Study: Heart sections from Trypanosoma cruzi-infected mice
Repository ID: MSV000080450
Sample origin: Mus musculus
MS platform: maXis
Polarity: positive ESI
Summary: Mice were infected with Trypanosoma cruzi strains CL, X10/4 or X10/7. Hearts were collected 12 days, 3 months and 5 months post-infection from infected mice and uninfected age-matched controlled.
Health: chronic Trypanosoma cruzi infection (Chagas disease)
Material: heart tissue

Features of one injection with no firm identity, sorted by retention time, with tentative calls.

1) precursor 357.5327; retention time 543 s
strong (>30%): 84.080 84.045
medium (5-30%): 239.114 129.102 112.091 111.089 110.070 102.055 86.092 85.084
Fragments with one fitting formula: 102.055 C4H8NO2+, 84.080 C5H10N+, 84.045 C4H6NO+. Often a marker: 84.080 (lysine or pipecolate immonium), 84.045 (glutamate or glutamine fragment); isomers are possible.

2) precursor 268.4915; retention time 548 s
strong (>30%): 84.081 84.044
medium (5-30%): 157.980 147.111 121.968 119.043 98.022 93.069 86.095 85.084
No confident match or formula.

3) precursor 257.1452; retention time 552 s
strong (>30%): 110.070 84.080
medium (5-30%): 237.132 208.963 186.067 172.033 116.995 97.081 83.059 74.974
Fragments with one fitting formula: 84.080 C5H10N+. Often a marker: 84.080 (lysine or pipecolate immonium); isomers are possible.

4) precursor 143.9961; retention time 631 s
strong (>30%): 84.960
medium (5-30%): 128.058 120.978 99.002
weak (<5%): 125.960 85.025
Reads as inorganic or metal-containing ion. This scan alone may not settle the call. (p = 0.70)
